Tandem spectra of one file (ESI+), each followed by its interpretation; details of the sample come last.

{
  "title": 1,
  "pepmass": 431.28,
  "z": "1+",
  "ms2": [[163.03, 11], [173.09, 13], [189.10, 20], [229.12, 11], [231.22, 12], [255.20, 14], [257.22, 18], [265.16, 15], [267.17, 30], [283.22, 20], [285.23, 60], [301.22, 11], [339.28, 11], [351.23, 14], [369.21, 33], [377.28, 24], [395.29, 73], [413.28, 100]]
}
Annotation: Best ion formula, uncertain: C24H40NaO5+. The call may need more than this one scan. RT 3573 s. Collision energy 35.

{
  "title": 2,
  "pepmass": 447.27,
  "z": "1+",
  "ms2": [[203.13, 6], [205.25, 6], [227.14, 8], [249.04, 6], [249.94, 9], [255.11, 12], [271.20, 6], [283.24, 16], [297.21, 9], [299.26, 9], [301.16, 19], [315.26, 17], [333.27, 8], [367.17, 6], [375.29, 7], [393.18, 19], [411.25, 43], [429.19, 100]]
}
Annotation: Best ion formula, uncertain: C26H39O6+. The call may need more than this one scan. RT 3600 s. Collision energy 35.

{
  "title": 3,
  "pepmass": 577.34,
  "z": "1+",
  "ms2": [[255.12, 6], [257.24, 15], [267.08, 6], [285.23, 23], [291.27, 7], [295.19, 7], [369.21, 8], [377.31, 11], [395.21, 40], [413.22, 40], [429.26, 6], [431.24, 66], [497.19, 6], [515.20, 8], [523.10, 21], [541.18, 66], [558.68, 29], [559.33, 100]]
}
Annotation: Best ion formula, uncertain: C32H49O9+. The call may need more than this one scan. RT 3645 s. Collision energy 35.

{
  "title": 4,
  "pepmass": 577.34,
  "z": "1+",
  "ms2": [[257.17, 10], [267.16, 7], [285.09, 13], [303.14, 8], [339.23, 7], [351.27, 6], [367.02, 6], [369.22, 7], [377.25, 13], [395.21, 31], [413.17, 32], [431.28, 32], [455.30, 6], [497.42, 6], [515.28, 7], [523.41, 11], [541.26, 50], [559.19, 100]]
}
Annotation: Best ion formula, uncertain: C32H49O9+. The call may need more than this one scan. RT 3692 s. Collision energy 35.

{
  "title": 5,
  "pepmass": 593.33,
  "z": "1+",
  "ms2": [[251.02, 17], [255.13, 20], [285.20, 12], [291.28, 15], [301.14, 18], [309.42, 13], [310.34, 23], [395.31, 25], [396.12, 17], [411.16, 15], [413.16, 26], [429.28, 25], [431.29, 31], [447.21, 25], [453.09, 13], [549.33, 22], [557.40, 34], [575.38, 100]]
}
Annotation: Best ion formula, uncertain: C30H50NaO10+. The call may need more than this one scan. RT 3704 s. Collision energy 35.

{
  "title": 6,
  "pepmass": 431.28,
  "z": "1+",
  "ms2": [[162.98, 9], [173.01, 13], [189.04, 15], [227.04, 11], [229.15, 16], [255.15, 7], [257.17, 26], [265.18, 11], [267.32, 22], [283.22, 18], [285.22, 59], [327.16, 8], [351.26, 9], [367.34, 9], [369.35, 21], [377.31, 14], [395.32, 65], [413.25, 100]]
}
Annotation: Best ion formula, uncertain: C24H40NaO5+. The call may need more than this one scan. RT 3708 s. Collision energy 35.

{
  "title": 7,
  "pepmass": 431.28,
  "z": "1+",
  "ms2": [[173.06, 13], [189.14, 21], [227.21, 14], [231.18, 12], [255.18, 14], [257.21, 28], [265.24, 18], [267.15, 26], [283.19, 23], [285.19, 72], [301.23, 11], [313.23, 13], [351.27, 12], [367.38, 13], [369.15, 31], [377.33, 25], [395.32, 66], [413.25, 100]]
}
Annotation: Best ion formula, uncertain: C24H40NaO5+. The call may need more than this one scan. RT 3739 s. Collision energy 35.

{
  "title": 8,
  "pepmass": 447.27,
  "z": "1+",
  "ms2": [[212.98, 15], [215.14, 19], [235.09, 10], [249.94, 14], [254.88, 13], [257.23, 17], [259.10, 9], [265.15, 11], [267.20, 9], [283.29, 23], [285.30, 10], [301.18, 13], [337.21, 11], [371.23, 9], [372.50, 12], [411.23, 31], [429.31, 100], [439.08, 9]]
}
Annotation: Best ion formula, uncertain: C26H39O6+. The call may need more than this one scan. RT 3772 s. Collision energy 35.

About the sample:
Organisms in the study include: Daucus carota, Capsicum annuum, Malus pumila, Brassica oleracea var. italica
Acquired on: LTQ-FT (Thermo Fisher Scientific)
This injection: organism: Capsicum annuum; tissue: fruit; isolate: KDRI2022_SE62_KP008
Title: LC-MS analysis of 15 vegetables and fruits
